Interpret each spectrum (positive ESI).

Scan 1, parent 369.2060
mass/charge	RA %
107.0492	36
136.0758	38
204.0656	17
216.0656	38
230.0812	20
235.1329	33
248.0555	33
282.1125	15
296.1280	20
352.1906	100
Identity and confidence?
Composition C23H29O4+; not identified further. A better scan would help confirm this. Some main peaks are unassigned, so the spectrum may be mixed. Eluted at 5.9 min.

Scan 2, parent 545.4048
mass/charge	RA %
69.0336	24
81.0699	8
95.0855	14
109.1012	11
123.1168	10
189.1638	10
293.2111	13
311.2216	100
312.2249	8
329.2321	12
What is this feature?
Best ion formula, uncertain: C30H57O8+. (p = 0.76). Eluted at 5.9 min.
Fragment ions: 329.2321: C18H33O5+; 311.2216: C18H31O4+; 293.2111: C18H29O3+; 189.1638: C14H21+; 123.1168: C9H15+; 109.1012: C8H13+; 95.0855: C7H11+; 81.0699: C6H9+; 69.0336: C4H5O+

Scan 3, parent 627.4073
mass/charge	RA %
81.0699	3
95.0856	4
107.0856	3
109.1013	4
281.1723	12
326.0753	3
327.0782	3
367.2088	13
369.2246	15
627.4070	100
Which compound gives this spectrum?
Small ions: 109.1013 C8H13+, 107.0856 C8H11+, 95.0856 C7H11+, 81.0699 C6H9+. Candidate ion formulas, none certain: C32H60NaO10+ (96% of fragment height). Eluted at 5.9 min.

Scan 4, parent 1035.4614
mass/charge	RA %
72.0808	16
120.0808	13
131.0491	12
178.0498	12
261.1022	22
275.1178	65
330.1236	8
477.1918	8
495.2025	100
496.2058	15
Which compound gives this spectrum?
Small ions: 120.0808 C8H10N+, 72.0808 C4H10N+. Eluted at 5.9 min.

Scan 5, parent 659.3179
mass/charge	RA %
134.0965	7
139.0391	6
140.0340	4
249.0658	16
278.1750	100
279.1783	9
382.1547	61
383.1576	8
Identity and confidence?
Small ions: 139.0391 C7H7O3+, 134.0965 C9H12N+. Eluted at 5.8 min.

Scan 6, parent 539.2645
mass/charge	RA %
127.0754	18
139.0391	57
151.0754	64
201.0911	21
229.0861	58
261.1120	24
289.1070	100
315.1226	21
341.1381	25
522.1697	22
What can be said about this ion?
Best ion formula, uncertain: C31H39O8+. (p = 0.63). Eluted at 5.9 min.
Fragment ions: 341.1381: C20H21O5+; 315.1226: C18H19O5+; 289.1070: C16H17O5+; 261.1120: C15H17O4+; 229.0861: C14H13O3+; 201.0911: C13H13O2+; 151.0754: C9H11O2+; 139.0391: C7H7O3+; 127.0754: C7H11O2+

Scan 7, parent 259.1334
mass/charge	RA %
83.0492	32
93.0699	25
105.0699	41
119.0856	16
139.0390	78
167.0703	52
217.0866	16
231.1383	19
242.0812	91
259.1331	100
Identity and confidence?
Composition C16H19O3+; not identified further. (p = 1.00). Eluted at 5.9 min.
Fragment ions: 259.1331: C16H19O3+ precursor; 231.1383: C15H19O2+; 217.0866: C13H13O3+; 167.0703: C9H11O3+; 139.0390: C7H7O3+; 119.0856: C9H11+; 105.0699: C8H9+; 93.0699: C7H9+; 83.0492: C5H7O+

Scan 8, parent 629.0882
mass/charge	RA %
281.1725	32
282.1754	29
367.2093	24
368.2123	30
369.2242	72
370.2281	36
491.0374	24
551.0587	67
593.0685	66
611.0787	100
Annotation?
Tentatively Xanthoepocin 130120, COC12OC1(C13OC1(OC)C(=O)c1cc4cc(C)oc(=O)c4c(O)c1C3O)C(O)c1c(cc3cc(C)oc(=O)c3c1O)C2=O or a related isomer (C30H22O14, [M+Na]+). This ion alone may not settle the call. (p = 0.60). Eluted at 5.9 min.
Fragment ions: 611.0787: C30H20NaO13+; 551.0587: C28H16NaO11+

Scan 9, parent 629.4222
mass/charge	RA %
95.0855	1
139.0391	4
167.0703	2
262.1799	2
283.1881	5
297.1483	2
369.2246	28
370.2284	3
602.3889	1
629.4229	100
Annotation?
Small ions: 139.0391 C7H7O3+, 95.0855 C7H11+. Eluted at 5.8 min.

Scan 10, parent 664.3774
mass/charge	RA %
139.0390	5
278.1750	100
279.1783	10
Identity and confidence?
Candidate ion formulas, none certain: C32H55N3NaO10+ (100% of fragment height). Top candidate: [M+Na]+ of C32H55N3O10. If C32H55N3NaO10+: main product ions: 278.1750 C16H24NO3+, 139.0390 C7H7O3+. Eluted at 5.8 min.

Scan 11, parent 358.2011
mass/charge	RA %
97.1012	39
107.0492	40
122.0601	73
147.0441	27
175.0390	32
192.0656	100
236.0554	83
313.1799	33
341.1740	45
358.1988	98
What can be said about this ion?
Neutral losses: NH3 to 341.1740, CH3NO to 313.1799. Small ions: 122.0601 C7H8NO+, 107.0492 C7H7O+, 97.1012 C7H13+. Eluted at 5.8 min.

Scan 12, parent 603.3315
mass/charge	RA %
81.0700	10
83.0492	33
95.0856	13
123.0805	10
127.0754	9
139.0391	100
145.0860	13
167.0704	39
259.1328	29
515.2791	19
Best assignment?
Candidate ion formulas, none certain: C37H47O7+ (100% of fragment height). Top candidate: [M+H]+ of C37H46O7. If C37H47O7+: main product ions: 515.2791 C33H39O5+, 259.1328 C16H19O3+, 167.0704 C9H11O3+, 145.0860 C7H13O3+, 139.0391 C7H7O3+, 127.0754 C7H11O2+, 123.0805 C8H11O+, 95.0856 C7H11+, 83.0492 C5H7O+, 81.0700 C6H9+. Eluted at 5.8 min.

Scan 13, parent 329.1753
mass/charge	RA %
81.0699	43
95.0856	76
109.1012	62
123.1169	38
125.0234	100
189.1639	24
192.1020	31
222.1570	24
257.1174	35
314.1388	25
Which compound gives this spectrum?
Best ion formula, uncertain: C20H25O4+. (p = 0.89). Eluted at 5.9 min.
Fragment ions: 257.1174: C16H17O3+; 189.1639: C14H21+; 125.0234: C6H5O3+; 123.1169: C9H15+; 109.1012: C8H13+; 95.0856: C7H11+; 81.0699: C6H9+

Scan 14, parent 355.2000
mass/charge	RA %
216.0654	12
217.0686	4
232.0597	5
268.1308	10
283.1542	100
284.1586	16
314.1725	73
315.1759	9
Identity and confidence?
Best ion formula, uncertain: C19H28N2NaO3+. This ion alone may not settle the call. (p = 0.73). Eluted at 5.9 min.
Fragment ions: 314.1725: C17H25NNaO3+; 283.1542: C16H22NNaO2+•; 268.1308: C15H19NNaO2+; 216.0654: C12H10NO3+

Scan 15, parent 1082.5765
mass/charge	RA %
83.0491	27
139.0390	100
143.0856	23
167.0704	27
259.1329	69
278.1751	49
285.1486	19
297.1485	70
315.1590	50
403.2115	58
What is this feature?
Small ions: 143.0856 C11H11+, 139.0390 C7H7O3+, 83.0491 C5H7O+. Eluted at 5.6 min.

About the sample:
Study organism: Alternaria
MS platform: Q Exactive
Study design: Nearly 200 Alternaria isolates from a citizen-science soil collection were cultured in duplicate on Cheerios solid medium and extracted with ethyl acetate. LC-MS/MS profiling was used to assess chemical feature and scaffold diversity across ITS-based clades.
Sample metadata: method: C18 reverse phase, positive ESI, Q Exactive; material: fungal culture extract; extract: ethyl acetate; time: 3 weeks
Title: Chemical and Genetic Fungal Diversity
Tags: LCMS, ALTERNARIA
